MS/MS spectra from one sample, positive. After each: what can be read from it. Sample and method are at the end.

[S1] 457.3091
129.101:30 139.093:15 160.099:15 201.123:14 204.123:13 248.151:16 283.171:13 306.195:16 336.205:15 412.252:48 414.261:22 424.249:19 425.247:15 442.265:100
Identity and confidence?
Losses from the precursor: C2H7N to 412.252. It comes off at 146 s.

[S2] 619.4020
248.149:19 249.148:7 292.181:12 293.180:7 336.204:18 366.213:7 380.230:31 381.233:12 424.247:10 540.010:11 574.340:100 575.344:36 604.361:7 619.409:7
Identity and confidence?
Losses from the precursor: C2H7N to 574.340. It comes off at 169 s.

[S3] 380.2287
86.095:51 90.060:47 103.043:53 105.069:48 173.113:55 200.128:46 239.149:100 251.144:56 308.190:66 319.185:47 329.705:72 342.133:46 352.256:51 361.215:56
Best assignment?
Low-mass fragments fit 86.095 C5H12N+. Possible markers: 86.095 (leucine or isoleucine immonium). It comes off at 184 s.

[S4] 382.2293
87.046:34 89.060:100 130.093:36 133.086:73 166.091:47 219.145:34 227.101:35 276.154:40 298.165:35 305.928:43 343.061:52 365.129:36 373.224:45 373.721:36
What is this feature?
Low-mass fragments fit 89.060 C4H9O2+. Possible markers: 89.060 (polyethylene glycol unit). It comes off at 190 s.

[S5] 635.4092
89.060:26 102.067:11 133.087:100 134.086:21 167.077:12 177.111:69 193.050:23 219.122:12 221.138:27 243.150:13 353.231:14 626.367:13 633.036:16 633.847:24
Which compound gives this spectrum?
Low-mass fragments fit 89.060 C4H9O2+. Possible markers: 89.060 (polyethylene glycol unit). It comes off at 217 s.

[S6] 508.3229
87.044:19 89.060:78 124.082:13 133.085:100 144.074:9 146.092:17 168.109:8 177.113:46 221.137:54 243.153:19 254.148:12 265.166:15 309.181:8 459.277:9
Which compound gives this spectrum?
Low-mass fragments fit 89.060 C4H9O2+, 87.044 C4H7O2+. Possible markers: 89.060 (polyethylene glycol unit). It comes off at 227 s.

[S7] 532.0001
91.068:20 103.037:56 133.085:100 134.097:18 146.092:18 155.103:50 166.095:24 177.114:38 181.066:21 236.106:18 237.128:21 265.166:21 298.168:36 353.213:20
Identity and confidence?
Low-mass fragments fit 103.037 C4H7O3+. It comes off at 230 s.

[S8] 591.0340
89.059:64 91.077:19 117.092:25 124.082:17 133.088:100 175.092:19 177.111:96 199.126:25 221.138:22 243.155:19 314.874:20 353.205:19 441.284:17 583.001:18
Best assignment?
Low-mass fragments fit 91.077 C4H11O2+, 89.059 C4H9O2+. Possible markers: 89.059 (polyethylene glycol unit). It comes off at 234 s.

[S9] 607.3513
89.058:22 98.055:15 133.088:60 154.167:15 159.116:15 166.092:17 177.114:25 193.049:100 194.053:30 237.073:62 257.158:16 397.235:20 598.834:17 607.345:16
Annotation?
Low-mass fragments fit 89.058 C4H9O2+. Possible markers: 89.058 (polyethylene glycol unit). It comes off at 242 s.

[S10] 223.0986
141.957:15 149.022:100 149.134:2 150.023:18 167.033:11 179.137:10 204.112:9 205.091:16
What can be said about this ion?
Formula candidates: C12H15O4+, score 0.50. If right, neutral C12H14O4, [M+H]+. If C12H15O4+: fragments: 167.033 C8H7O4+, 149.022 C8H5O3+. It comes off at 257 s.

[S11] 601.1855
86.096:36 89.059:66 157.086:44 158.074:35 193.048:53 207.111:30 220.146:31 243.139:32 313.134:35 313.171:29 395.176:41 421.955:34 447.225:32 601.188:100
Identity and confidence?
Low-mass fragments fit 89.059 C4H9O2+, 86.096 C5H12N+. Possible markers: 89.059 (polyethylene glycol unit), 86.096 (leucine or isoleucine immonium). It comes off at 261 s.

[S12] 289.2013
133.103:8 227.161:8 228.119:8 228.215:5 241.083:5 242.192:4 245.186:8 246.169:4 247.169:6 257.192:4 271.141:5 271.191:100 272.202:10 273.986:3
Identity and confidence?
Losses from the precursor: H2O to 271.191. Formula candidates: C16H25N4O+, score 0.28; C15H29O5+, score 0.23. It comes off at 278 s.

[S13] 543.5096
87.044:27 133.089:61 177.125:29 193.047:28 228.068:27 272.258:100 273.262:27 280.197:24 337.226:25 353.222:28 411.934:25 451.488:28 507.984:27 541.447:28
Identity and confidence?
Possibly a dimer of the ion at 272.258. Low-mass fragments fit 87.044 C4H7O2+. Formula candidates: C32H67N2O4+, score 0.10. It comes off at 291 s.

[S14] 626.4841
87.043:2[C4H7O2+] 134.087:2 177.111:2[C8H17O4+] 184.044:2[C4H10NO7+] 193.049:5[C10H9O4+] 221.136:4[C10H21O5+] 309.194:2 333.188:2 388.345:9[C22H46NO4+] 432.367:11[C24H50NO5+] 433.370:4 476.394:7[C26H54NO6+] 477.400:4 626.481:100[precursor]
Identity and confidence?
Tentative composition C32H68NO10+. The call may need more than this one scan. Estimated probability 0.59. It comes off at 295 s.

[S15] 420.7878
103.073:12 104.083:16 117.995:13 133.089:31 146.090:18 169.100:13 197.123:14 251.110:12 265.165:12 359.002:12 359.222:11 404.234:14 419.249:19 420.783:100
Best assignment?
Low-mass fragments fit 146.090 C5H12N3O2+, 104.083 C3H10N3O+. It comes off at 299 s.

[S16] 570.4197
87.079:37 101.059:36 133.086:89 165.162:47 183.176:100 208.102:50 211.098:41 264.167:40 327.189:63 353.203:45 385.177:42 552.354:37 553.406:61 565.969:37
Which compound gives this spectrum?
Unassigned. It comes off at 305 s.

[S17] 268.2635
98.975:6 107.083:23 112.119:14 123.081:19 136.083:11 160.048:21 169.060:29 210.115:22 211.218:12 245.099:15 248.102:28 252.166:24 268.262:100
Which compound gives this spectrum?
Tentative composition C17H34NO+. This ion alone may not settle the call. Much of the strong signal is not assigned to this ion. It comes off at 313 s.

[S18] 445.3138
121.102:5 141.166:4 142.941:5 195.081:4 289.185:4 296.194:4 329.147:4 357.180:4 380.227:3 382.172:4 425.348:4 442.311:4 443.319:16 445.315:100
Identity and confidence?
Low-mass fragments fit 121.102 C9H13+. It comes off at 335 s.

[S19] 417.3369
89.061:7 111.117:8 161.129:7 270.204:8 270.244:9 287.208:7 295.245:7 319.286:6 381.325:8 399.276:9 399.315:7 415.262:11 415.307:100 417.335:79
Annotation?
Low-mass fragments fit 111.117 C8H15+, 89.061 C4H9O2+. It comes off at 355 s.

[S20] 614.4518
133.090:6 166.093:5 177.112:12[C8H17O4+] 227.201:100[C14H27O2+] 228.204:21 241.224:5 471.261:7 487.363:9[C27H51O7+] 531.390:74[C29H55O8+ loss of CH9NO3] 532.391:57 533.398:9[C29H57O8+ loss of CH7NO3] 557.183:6 597.421:22[C30H61O11+ loss of NH3] 614.449:61[precursor]
Annotation?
Tentatively CCCCCCCCCCCC(=O)OCCOCCOCCOCCOCCOCCOCCOCCOCCO or a related isomer (C30H60O11, [M+NH4]+). This scan alone may not settle the call. Estimated probability 0.64. It comes off at 380 s.
Candidates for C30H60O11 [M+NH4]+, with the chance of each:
CCCCCCCCCCCC(=O)OCCOCCOCCOCCOCCOCCOCCOCCOCCO, p=0.64
other, p=0.36

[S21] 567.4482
89.061:13[C4H9O2+] 133.087:31[C6H13O3+] 134.089:13 177.113:9[C8H17O4+] 188.111:7 215.202:11[C13H27O2+] 228.132:7 229.215:10[C14H29O2+] 230.221:7 261.137:7 265.166:7[C12H25O6+] 371.224:100[C16H35O9+] 372.234:17 565.651:11
Best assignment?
Tentative composition C30H63O9+. This scan alone may not settle the call. Estimated probability 0.77. It comes off at 436 s.
Candidates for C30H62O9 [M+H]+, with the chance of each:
CCCCCCCCCCCCCCOCCOCCOCCOCCOCCOCCOCCOCCO, p=0.27
CC(C)(C)OCCCCCCCCCCCCOCCOCCOCCOCCOCCOCCOCCO, p=0.07
other, p=0.66

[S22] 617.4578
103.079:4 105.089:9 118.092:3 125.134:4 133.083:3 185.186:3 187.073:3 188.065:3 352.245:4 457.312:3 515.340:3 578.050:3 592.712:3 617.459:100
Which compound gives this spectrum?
Low-mass fragments fit 125.134 C9H17+, 105.089 C5H13O2+. It comes off at 451 s.

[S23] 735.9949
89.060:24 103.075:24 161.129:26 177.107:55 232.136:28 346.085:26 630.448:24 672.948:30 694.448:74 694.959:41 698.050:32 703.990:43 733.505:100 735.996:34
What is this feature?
Low-mass fragments fit 89.060 C4H9O2+. Possible markers: 89.060 (polyethylene glycol unit). It comes off at 454 s.

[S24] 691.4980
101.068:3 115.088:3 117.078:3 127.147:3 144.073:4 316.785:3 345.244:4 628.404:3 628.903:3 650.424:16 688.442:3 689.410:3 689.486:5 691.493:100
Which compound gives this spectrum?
Low-mass fragments fit 127.147 C9H19+, 115.088 C5H11N2O+. It comes off at 457 s.

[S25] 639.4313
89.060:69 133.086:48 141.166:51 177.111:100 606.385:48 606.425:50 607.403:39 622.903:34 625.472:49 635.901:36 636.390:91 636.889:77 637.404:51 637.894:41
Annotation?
Losses from the precursor: CH4O to 607.403. Low-mass fragments fit 89.060 C4H9O2+. Possible markers: 89.060 (polyethylene glycol unit). It comes off at 458 s.

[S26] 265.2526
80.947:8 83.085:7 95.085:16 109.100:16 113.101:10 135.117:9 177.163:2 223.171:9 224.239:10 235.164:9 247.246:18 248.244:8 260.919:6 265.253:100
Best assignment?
Tentative composition C18H33O+. This ion alone may not settle the call. It comes off at 467 s.

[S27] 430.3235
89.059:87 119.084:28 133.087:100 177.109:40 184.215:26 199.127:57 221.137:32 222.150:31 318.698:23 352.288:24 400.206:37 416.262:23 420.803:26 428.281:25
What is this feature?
Low-mass fragments fit 89.059 C4H9O2+. Possible markers: 89.059 (polyethylene glycol unit). It comes off at 469 s.

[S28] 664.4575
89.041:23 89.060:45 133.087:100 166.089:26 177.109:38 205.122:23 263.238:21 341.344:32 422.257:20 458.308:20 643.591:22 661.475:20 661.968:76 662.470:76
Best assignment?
Low-mass fragments fit 89.060 C4H9O2+. Possible markers: 89.060 (polyethylene glycol unit). It comes off at 490 s.

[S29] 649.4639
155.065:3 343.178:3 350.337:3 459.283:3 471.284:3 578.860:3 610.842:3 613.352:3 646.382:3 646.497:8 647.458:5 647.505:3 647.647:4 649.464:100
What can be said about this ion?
Not annotated. It comes off at 497 s.

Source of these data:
Species: Homo sapiens
MS platform: maXis
Study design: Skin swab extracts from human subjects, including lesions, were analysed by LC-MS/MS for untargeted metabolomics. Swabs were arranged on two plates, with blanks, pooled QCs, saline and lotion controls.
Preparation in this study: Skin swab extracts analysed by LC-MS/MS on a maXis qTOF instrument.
Sample metadata: material: skin swab extract
Project: skin swabs
Tags: skin swabs, lesions
